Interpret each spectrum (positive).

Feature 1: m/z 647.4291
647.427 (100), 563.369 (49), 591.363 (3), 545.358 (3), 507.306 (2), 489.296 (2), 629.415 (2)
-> Candidate ion formulas, none certain: C34H64O9P+ (score 0.42, explains 100%). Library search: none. Observed at 15.9 min.

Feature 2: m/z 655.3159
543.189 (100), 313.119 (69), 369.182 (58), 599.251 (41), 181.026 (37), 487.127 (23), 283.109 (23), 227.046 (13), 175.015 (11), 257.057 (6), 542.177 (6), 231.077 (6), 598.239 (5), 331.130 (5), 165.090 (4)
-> Precursor loses C4H8 to 599.251. Candidate ion formulas, none certain: C40H44N2NaO5+ (score 0.11, explains 95%). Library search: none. Observed at 16.0 min.

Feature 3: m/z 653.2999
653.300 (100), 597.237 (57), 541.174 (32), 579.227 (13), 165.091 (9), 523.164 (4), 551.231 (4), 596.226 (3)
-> Precursor loses C4H8 to 597.237. Candidate ion formulas, none certain: C29H49O16+ (score 0.77, explains 98%). Top candidate: [M+H]+ of C29H48O16. Under C29H49O16+: fragments: 597.237 C25H41O16+, 579.227 C25H39O15+, 551.231 C24H39O14+, 541.174 C21H33O16+, 523.164 C21H31O15+, 165.091 C10H13O2+. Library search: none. Observed at 16.1 min.

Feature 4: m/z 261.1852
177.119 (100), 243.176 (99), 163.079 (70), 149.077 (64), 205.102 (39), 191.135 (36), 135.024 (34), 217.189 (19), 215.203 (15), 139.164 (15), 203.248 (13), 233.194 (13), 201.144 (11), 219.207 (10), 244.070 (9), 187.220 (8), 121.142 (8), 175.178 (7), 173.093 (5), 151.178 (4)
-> Tentative composition C17H25O2+. Much of the strong signal is not assigned to this ion. Observed at 16.2 min.

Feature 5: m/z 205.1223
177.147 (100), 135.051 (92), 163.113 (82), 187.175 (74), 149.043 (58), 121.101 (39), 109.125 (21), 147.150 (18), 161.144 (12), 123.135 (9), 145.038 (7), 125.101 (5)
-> Precursor loses C2H2O to 163.113. Formula: undetermined. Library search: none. Observed at 16.2 min.

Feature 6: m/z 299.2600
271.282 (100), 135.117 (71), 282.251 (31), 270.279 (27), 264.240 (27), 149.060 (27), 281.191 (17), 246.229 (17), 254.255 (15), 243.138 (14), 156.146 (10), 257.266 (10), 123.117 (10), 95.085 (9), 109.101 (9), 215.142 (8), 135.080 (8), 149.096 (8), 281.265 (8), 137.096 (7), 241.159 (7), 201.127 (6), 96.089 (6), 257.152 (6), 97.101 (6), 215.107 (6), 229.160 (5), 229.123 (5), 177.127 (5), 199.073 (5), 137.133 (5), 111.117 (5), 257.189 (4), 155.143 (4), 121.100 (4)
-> Tentative composition C18H35O3+. Observed at 16.3 min.

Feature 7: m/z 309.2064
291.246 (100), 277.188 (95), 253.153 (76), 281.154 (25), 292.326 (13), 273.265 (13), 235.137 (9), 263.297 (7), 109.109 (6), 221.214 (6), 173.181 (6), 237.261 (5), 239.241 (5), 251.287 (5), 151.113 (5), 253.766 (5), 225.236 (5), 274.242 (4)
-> Tentative composition C18H29O4+. A better scan would help confirm this. Much of the strong signal is not assigned to this ion. Observed at 16.6 min.

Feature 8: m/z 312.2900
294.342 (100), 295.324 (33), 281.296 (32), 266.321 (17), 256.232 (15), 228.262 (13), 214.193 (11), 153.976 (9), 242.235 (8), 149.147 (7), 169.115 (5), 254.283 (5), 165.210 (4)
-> Ion formula C19H38NO2+; adduct and structure open. A better scan would help confirm this. Observed at 16.8 min.

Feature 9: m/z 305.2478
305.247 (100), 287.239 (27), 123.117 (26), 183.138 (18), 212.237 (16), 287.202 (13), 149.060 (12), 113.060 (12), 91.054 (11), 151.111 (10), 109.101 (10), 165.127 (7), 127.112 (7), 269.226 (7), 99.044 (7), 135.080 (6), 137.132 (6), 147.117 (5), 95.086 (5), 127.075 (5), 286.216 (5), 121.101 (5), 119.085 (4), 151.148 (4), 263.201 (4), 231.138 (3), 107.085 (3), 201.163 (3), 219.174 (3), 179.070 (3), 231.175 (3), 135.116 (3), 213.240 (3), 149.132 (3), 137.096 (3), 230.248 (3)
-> Likely formula C20H32O2 ([M+H]+, ion C20H33O2+). Estimated probability 0.83. Observed at 16.8 min.
Peak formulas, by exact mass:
- 91.054 C7H7+
- 95.086 C7H11+
- 99.044 C5H7O2+
- 107.085 C8H11+
- 109.101 C8H13+
- 113.060 C6H9O2+
- 119.085 C9H11+
- 121.101 C9H13+
- 123.117 C9H15+
- 127.075 C7H11O2+
- 127.112 C8H15O+
- 135.080 C9H11O+
- 135.116 C10H15+
- 137.096 C9H13O+
- 137.132 C10H17+
- 147.117 C11H15+
- 149.060 C9H9O2+
- 149.132 C11H17+
- 151.111 C10H15O+
- 151.148 C11H19+
- 165.127 C11H17O+
- 183.138 C11H19O2+
- 201.163 C15H21+
- 219.174 C15H23O+ (loss of C5H10O)
- 231.175 C16H23O+ (loss of C4H10O)
- 263.201 C17H27O2+ (loss of C3H6)
- 269.226 C20H29+ (loss of 2 H2O)
- 287.239 C20H31O+ (loss of H2O)
- 305.247 C20H33O2+ precursor

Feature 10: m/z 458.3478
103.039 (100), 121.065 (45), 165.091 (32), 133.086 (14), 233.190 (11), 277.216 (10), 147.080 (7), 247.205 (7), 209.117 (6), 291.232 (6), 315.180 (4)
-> Tentatively CCCCCCC(C)(C)c1ccc(OCCOCCOCCOCCOCCO)cc1 or a related isomer (C25H44O6, [M+NH4]+). Class: Benzene and substituted derivatives. Estimated probability 0.50. Observed at 16.8 min.
Possible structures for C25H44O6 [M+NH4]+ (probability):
- CCCCCCC(C)(C)c1ccc(OCCOCCOCCOCCOCCO)cc1 (26%)
- CCCCCCCCCc1ccc(OCCOCCOCCOCCOCCO)cc1 (16%)
- none of these (58%)
Peak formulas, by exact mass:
- 103.039 C4H7O3+
- 121.065 C8H9O+
- 147.080 C10H11O+
- 165.091 C10H13O2+
- 209.117 C12H17O3+
- 233.190 C16H25O+
- 247.205 C17H27O+
- 315.180 C16H27O6+

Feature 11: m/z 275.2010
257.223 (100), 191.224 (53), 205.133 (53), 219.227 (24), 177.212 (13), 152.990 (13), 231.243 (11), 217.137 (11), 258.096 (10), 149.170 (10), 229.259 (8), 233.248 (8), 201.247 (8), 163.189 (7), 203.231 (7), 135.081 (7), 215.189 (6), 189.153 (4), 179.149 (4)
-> Tentative composition C18H27O2+. Possibly formed in the source. Much of the strong signal is not assigned to this ion. Observed at 16.9 min.

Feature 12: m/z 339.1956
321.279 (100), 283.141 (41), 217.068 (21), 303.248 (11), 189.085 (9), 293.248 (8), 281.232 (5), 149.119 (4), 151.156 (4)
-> Ion formula C22H27O3+; adduct and structure open. A better scan would help confirm this. Much of the strong signal is not assigned to this ion. Observed at 17.0 min.

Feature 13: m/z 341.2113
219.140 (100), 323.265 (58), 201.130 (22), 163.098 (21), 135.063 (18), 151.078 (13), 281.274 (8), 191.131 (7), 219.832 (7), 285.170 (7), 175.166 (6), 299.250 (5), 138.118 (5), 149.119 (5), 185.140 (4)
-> Ion formula C22H29O3+; adduct and structure open. A better scan would help confirm this. Much of the strong signal is not assigned to this ion. Observed at 17.4 min.

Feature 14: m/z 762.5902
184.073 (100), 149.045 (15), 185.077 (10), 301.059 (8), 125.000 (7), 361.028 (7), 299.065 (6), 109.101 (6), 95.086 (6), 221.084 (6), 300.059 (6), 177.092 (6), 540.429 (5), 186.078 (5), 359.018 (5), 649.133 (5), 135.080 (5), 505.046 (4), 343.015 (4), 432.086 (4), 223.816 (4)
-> By mass alone: 109.101 C8H13+, 95.086 C7H11+. Formula: undetermined. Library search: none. Observed at 17.7 min.

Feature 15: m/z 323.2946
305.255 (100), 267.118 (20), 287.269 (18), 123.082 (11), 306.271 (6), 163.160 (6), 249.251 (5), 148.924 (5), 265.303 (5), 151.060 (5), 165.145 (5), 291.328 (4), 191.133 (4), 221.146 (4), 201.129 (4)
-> Tentative composition C21H39O2+. A better scan would help confirm this. Much of the strong signal is not assigned to this ion. Observed at 18.0 min.

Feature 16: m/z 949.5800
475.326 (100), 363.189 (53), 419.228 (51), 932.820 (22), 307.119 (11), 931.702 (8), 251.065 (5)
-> Tentative composition C56H87O8P2+. A better scan would help confirm this. Observed at 18.1 min.

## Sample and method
Species: Homo sapiens
Mass spectrometer: LTQ Orbitrap Velos
Treatment: mock infection (control)
Material: primary lung fibroblasts
Time: 24 h
Method: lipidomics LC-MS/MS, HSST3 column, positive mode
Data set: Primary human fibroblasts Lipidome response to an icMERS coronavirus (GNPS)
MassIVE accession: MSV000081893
